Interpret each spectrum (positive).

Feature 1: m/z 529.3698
[291.2294,999](C19H31O2+) [403.2278,436](C20H35O8+ loss of C9H18) [121.0626,370](C8H9O+) [133.0901,269] [292.2303,265]
[359.2052,211](C18H31O7+ loss of C11H22O) [335.2556,170](C21H35O3+ loss of C8H18O5) [305.2423,152] [529.3691,132](C29H53O8+ (precursor)) [91.0471,120]
Identity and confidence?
Best ion formula, uncertain: C29H53O8+. Another ion of the same compound would help confirm this. (p = 0.72). RT = 1547 s

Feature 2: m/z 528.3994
[272.1589,999](C12H22N3O4+) [273.1425,986](C12H21N2O5+) [384.3058,944](C22H42NO4+ loss of C6H12N2O2) [290.1658,909] [500.4028,692](C27H54N3O5+ loss of CO)
[510.3925,494](C28H52N3O5+ loss of H2O) [511.3671,429](C28H51N2O6+ loss of NH3) [515.3423,378] [403.2330,341] [383.3160,331](C23H43O4+ loss of C5H11N3O2)
What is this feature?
Best ion formula, uncertain: C28H54N3O6+. (p = 0.56). RT = 1490 s.
Possible structures for C28H53N3O6 [M+H]+ (probability): CCCCCCCCCCCCCCCC(=O)NC(CCC(=O)NCCCCC(NC)C(=O)O)C(=O)O, p=0.20; CCCCCCCCCCCCCCCC(=O)NC(CCC(=O)NCCCCC(N)C(=O)OC)C(=O)O, p=0.08; none of these, p=0.72

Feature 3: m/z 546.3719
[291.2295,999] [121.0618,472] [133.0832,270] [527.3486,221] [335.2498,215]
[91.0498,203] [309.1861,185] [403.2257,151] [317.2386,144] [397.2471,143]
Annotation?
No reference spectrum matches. Candidate ion formulas, none certain: C27H52N3O8+ (92% of fragment height). RT = 1477 s

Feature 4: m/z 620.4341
[620.4319,999](C32H62NO10+ (precursor)) [603.4064,923](C32H59O10+ loss of NH3) [604.4080,363] [321.2419,161](C20H33O3+) [277.2155,159](C18H29O2+)
[491.2765,150] [605.4042,80] [121.0636,65](C8H9O+) [133.0859,58](C6H13O3+) [303.2307,45](C20H31O2+)
Which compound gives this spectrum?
Best ion formula, uncertain: C32H62NO10+. (p = 0.89). RT = 1451 s

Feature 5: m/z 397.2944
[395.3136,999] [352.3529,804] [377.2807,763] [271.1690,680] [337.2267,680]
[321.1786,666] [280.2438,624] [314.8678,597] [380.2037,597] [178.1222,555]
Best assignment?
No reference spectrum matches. Formula: undetermined. RT = 1531 s

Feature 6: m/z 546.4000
[529.3707,999](C29H53O8+ loss of NH3) [403.2306,699](C20H35O8+ loss of C9H21N) [133.0841,467] [291.2298,421](C19H31O2+) [546.3964,313](C29H56NO8+ (precursor))
[530.3730,310] [121.0628,272](C8H9O+) [335.2556,205] [404.2318,155] [292.2323,85]
Identity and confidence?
Ion C29H56NO8+, likely [M+NH4]+ of C29H52O8; structure open. (p = 0.88). RT = 1547 s.
Possible structures for C29H52O8 [M+NH4]+ (probability): CCCCCCC(C)(C)c1ccc(OCCOCCOCCOCCOCCOCCOCCO)cc1, p=0.08; CCCCCCCCCc1ccc(OCCOCCOCCOCCOCCOCCOCCO)cc1, p=0.05; none of these, p=0.87

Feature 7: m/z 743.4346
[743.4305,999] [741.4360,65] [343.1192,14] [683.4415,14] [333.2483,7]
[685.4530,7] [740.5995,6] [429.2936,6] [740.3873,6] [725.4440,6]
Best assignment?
Best ion formula, uncertain: C37H68KO12+. Another ion of the same compound would help confirm this. RT = 1521 s

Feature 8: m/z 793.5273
[793.5250,999](C41H77O14+ (precursor)) [291.2307,508](C19H31O2+) [335.2539,282](C21H35O3+) [121.0590,200] [441.2689,156](C20H41O10+)
[336.2553,151] [292.2346,115] [353.1996,109] [667.4109,109] [309.1944,103]
Annotation?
Best ion formula, uncertain: C41H77O14+. Another ion of the same compound would help confirm this. (p = 0.51). RT = 1512 s

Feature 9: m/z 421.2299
[421.2305,999] [321.1414,272](C12H27NaO6P+ loss of C6H12O) [322.1440,22] [419.2270,18] [123.1134,17]
[373.2291,16](C16H38O7P+ loss of C2HNa) [385.2578,15] [307.2386,14](C16H36O3P+ loss of C2H3NaO4) [271.2346,12] [268.1446,11]
Identity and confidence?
[M+Na]+ of C18H39O7P; best candidate, uncertain: Tri(butoxyethyl)phosphate, CCCCOCCOP(=O)(OCCOCCCC)OCCOCCCC. (p = 0.61). RT = 1457 s.
Possible structures for C18H39O7P [M+Na]+ (probability): Tri(butoxyethyl)phosphate, CCCCOCCOP(=O)(OCCOCCCC)OCCOCCCC, p=0.61; none of these, p=0.39

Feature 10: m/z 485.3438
[291.2270,999](C19H31O2+ loss of C8H18O5) [359.2070,488](C18H31O7+ loss of C9H18) [121.0639,337](C8H9O+) [133.0870,137] [315.1793,130](C16H27O6+ loss of C11H22O)
[360.2032,129] [335.2523,74] [292.2409,73] [357.2498,63] [117.0633,61]
Identity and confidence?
Best ion formula, uncertain: C27H49O7+. Another ion of the same compound would help confirm this. (p = 0.79). RT = 1553 s

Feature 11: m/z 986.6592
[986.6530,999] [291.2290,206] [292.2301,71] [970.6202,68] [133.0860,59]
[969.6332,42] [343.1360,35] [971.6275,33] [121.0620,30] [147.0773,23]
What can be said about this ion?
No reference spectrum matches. Formula: undetermined. Losses from the precursor: NH3 to 969.6332. RT = 1493 s

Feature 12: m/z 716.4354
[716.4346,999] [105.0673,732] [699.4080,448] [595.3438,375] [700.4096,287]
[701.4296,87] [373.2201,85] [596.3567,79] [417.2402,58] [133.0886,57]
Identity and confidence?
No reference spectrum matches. Candidate ion formulas, none certain: C38H63NNaO10+ (85% of fragment height). Losses from the precursor: NH3 to 699.4080. RT = 1453 s

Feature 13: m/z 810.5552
[810.5507,999](C41H80NO14+ (precursor)) [794.5282,223](C40H76NO14+ loss of CH4) [793.5272,134](C41H77O14+ loss of NH3) [795.5394,83] [133.0832,70]
[291.2277,67](C19H31O2+) [309.1986,34] [794.7610,31] [292.2347,31] [122.0645,25]
Which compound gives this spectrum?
Best ion formula, uncertain: C41H80NO14+. (p = 0.89). RT = 1483 s

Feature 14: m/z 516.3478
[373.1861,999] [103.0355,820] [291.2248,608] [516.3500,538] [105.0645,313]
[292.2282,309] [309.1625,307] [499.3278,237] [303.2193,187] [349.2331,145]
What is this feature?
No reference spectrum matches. Formula: undetermined. RT = 1543 s

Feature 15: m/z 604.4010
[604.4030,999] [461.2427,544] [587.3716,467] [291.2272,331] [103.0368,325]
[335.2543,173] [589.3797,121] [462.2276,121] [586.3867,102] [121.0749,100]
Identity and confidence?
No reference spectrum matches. Formula: undetermined. Losses from the precursor: NH3 to 587.3716, H2O to 586.3867. Fragments with one fitting formula: 103.0368 C4H7O3+. RT = 1534 s

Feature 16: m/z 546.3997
[529.3705,999](C29H53O8+ loss of NH3) [403.2312,642](C20H35O8+ loss of C9H21N) [546.3951,313](C29H56NO8+ (precursor)) [530.3717,302] [291.2292,250](C19H31O2+)
[335.2562,160] [404.2315,132] [133.0832,113] [121.0627,106](C8H9O+) [531.3751,65]
What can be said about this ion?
Ion C29H56NO8+, likely [M+NH4]+ of C29H52O8; structure open. (p = 0.89). RT = 1518 s.
Possible structures for C29H52O8 [M+NH4]+ (probability): CCCCCCC(C)(C)c1ccc(OCCOCCOCCOCCOCCOCCOCCO)cc1, p=0.08; CCCCCCCCCc1ccc(OCCOCCOCCOCCOCCOCCOCCO)cc1, p=0.05; none of these, p=0.87

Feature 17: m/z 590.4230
[573.3953,999](C31H57O9+ loss of NH3) [590.4213,759](C31H60NO9+ (precursor)) [574.3989,351] [447.2540,330](C22H39O9+ loss of C9H21N) [291.2282,226](C19H31O2+)
[335.2558,123] [448.2586,81] [133.0827,76] [575.4022,73] [121.0636,55](C8H9O+)
Annotation?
Best ion formula, uncertain: C31H60NO9+. (p = 0.57). RT = 1510 s

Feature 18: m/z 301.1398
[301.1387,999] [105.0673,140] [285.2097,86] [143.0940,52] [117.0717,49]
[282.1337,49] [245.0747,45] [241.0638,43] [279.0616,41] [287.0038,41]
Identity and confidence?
The ion is C16H22NaO4+. Another ion of the same compound would help confirm this. RT = 1496 s

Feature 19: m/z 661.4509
[661.4501,999](C35H65O11+ (precursor)) [291.2285,841](C19H31O2+) [335.2585,241](C21H35O3+) [133.0848,215](C6H13O3+) [535.3108,203](C26H47O11+ loss of C9H18)
[292.2325,165] [336.2621,91] [121.0630,89](C8H9O+) [317.2417,89] [617.4238,87](C33H61O10+ loss of C2H4O)
What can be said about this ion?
Best ion formula, uncertain: C35H65O11+. (p = 0.58). RT = 1529 s.
Possible structures for C35H64O11 [M+H]+ (probability): CCCCCCCCCc1ccc(OCCOCCOCCOCCOCCOCCOCCOCCOCCOCCO)cc1, p=0.37; CCCCCCCCCc1ccccc1OCCOCCOCCOCCOCCOCCOCCOCCOCCOCCO, p=0.04; none of these, p=0.59

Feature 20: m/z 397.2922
[271.1500,999](C14H23O5+ loss of C9H18) [121.0607,348] [103.0533,276](C8H7+) [291.2244,157] [133.0806,145]
[272.1566,142] [165.0994,118] [119.0811,113] [91.0485,96] [93.0641,89]
Annotation?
Best ion formula, uncertain: C23H41O5+. Another ion of the same compound would help confirm this. (p = 0.58). RT = 1561 s

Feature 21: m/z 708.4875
[708.4861,999](C36H70NO12+ (precursor)) [691.4585,367](C36H67O12+ loss of NH3) [421.2280,165] [692.4609,153] [422.2314,65]
[277.2141,46](C18H29O2+) [579.3433,41] [121.0616,39] [693.4670,37] [321.2433,23]
Best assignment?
Best ion formula, uncertain: C36H70NO12+. (p = 0.67). RT = 1458 s

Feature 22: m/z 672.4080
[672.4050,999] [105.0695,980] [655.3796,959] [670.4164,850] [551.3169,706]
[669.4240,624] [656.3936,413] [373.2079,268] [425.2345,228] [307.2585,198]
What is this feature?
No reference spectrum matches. Formula: undetermined. Losses from the precursor: NH3 to 655.3796. RT = 1445 s

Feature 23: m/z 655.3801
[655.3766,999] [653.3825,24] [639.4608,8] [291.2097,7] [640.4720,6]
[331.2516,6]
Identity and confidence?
Best ion formula, uncertain: C33H60KO10+. Another ion of the same compound would help confirm this. RT = 1536 s

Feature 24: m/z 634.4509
[634.4492,999] [617.4218,697](C33H61O10+ loss of NH3) [618.4257,243] [491.2826,127](C24H43O10+ loss of C9H21N) [291.2285,111](C19H31O2+)
[335.2563,78](C21H35O3+) [133.0837,61](C6H13O3+) [619.4257,60] [121.0632,53](C8H9O+) [573.3973,33](C31H57O9+ loss of C2H7NO)
Annotation?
[M+NH4]+ of C33H60O10; best candidate, uncertain: Nonoxynol-9, CCCCCCCCCc1ccc(OCCOCCOCCOCCOCCOCCOCCOCCOCCO)cc1. (p = 0.53). RT = 1504 s.
Possible structures for C33H60O10 [M+NH4]+ (probability): Nonoxynol-9, CCCCCCCCCc1ccc(OCCOCCOCCOCCOCCOCCOCCOCCOCCO)cc1, p=0.53; CCC(C)CCC(CC)c1ccc(OCCOCCOCCOCCOCCOCCOCCOCCOCCO)cc1, p=0.08; CCC(C)CC(C)(CC)c1ccc(OCCOCCOCCOCCOCCOCCOCCOCCOCCO)cc1, p=0.07; CCCCCCC(C)(C)c1ccc(OCCOCCOCCOCCOCCOCCOCCOCCOCCO)cc1, p=0.03; none of these, p=0.29

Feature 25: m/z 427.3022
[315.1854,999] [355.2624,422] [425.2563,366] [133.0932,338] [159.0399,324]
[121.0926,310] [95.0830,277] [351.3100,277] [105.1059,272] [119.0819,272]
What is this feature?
Best ion formula, uncertain: C24H43O6+. Another ion of the same compound would help confirm this. Some main peaks are unassigned, so the spectrum may be mixed. RT = 1441 s

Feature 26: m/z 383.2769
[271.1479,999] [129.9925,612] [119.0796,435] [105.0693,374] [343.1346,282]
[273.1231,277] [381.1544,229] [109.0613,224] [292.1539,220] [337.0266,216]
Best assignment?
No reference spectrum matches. Formula: undetermined. Fragments with one fitting formula: 119.0796 C4H11N2O2+. RT = 1442 s

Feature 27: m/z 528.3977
[510.3861,999](C28H52N3O5+ loss of H2O) [384.3091,790](C22H42NO4+ loss of C6H12N2O2) [511.3822,502] [500.4041,386](C27H54N3O5+ loss of CO) [528.3985,338](C28H54N3O6+ (precursor))
[273.1453,287] [385.3087,223] [272.1575,196](C12H22N3O4+) [383.3272,183] [290.1664,170]
Annotation?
Ion C28H54N3O6+, likely [M+H]+ of C28H53N3O6; structure open. (p = 0.82). RT = 1537 s

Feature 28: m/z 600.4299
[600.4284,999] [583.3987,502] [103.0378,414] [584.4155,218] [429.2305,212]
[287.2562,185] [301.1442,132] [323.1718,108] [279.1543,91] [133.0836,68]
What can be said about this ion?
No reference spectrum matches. Formula: undetermined. Losses from the precursor: NH3 to 583.3987. Fragments with one fitting formula: 103.0378 C4H7O3+. RT = 1507 s

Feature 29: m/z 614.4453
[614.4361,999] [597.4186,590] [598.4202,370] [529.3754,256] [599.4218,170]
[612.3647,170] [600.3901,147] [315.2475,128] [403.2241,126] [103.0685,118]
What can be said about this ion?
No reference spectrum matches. Formula: undetermined. Losses from the precursor: NH3 to 597.4186. RT = 1508 s

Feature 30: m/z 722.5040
[722.5002,999](C37H72NO12+ (precursor)) [705.4715,275](C37H69O12+ loss of NH3) [706.4769,113] [291.2281,37](C19H31O2+) [707.4802,30]
[121.0617,26] [133.0854,24](C6H13O3+) [335.2570,22](C21H35O3+) [720.5013,21] [579.3381,13](C28H51O12+ loss of C9H21N)
Identity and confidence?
Best ion formula, uncertain: C37H72NO12+. (p = 0.80). RT = 1493 s

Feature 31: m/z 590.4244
[573.3953,999](C31H57O9+ loss of NH3) [590.4227,674](C31H60NO9+ (precursor)) [574.3992,347] [447.2550,316](C22H39O9+ loss of C9H21N) [291.2288,312](C19H31O2+)
[133.0842,295] [335.2541,162] [121.0622,149] [448.2594,88] [575.3973,69]
Best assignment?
Best ion formula, uncertain: C31H60NO9+. (p = 0.57). RT = 1538 s.
Possible structures for C31H56O9 [M+NH4]+ (probability): CCCCCCCCCc1ccc(OCCOCCOCCOCCOCCOCCOCCOCCO)cc1, p=0.13; CCCCCCC(C)(C)c1ccc(OCCOCCOCCOCCOCCOCCOCCOCCO)cc1, p=0.07; none of these, p=0.80

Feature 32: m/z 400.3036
[271.1517,999](C14H23O5+ loss of C8H19N) [272.1554,184] [121.0634,138](C8H9O+) [383.2749,123](C22H39O5+ loss of NH3) [277.2101,65]
[384.2798,37] [91.0492,31] [105.0638,30] [103.0531,27] [118.0729,23]
Annotation?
[M+NH4]+ of C22H38O5; best candidate, uncertain: Triton X-45(n=4), CC(C)(C)CC(C)(C)c1ccc(OCCOCCOCCOCCO)cc1. (p = 0.52). RT = 1444 s.
Possible structures for C22H38O5 [M+NH4]+ (probability): Triton X-45(n=4), CC(C)(C)CC(C)(C)c1ccc(OCCOCCOCCOCCO)cc1, p=0.52; CCCCCC(C)(C)c1ccc(OCCOCCOCCOCCO)cc1, p=0.03; none of these, p=0.45

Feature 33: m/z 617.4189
[291.2278,999](C19H31O2+) [617.4223,556](C33H61O10+ (precursor)) [491.2812,518](C24H43O10+ loss of C9H18) [335.2568,485](C21H35O3+) [292.2297,299]
[133.0805,229] [336.2549,210] [283.1679,108](C19H23O2+) [573.4075,102] [540.4275,100]
Annotation?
Ion C33H61O10+, likely [M+H]+ of C33H60O10; structure open. This scan alone may not settle the call. (p = 0.87). RT = 1533 s.
Possible structures for C33H60O10 [M+H]+ (probability): Nonoxynol-9, CCCCCCCCCc1ccc(OCCOCCOCCOCCOCCOCCOCCOCCOCCO)cc1, p=0.19; CCC(C)CC(C)(CC)c1ccc(OCCOCCOCCOCCOCCOCCOCCOCCOCCO)cc1, p=0.04; CCCCCCCCCc1ccccc1OCCOCCOCCOCCOCCOCCOCCOCCOCCO, p=0.04; CCC(C)CCC(CC)c1ccc(OCCOCCOCCOCCOCCOCCOCCOCCOCCO)cc1, p=0.03; CCCCCCC(C)(C)c1ccc(OCCOCCOCCOCCOCCOCCOCCOCCOCCO)cc1, p=0.03; none of these, p=0.67

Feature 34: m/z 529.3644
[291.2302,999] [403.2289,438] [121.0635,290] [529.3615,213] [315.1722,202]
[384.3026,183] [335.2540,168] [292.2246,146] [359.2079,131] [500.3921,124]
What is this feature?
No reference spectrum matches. Candidate ion formulas, none certain: C31H49N2O5+ (76% of fragment height). RT = 1546 s

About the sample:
Source: Bacteria (unidentified marine isolate)
Mass spectrometer: micrOTOF-Q II
Sample: material: bacterial culture extract; insecticidal activity class: C; extract: ethyl acetate; medium: A1 liquid medium; method: C18 reverse phase, ESI positive, micrOTOF-Q II
Dataset: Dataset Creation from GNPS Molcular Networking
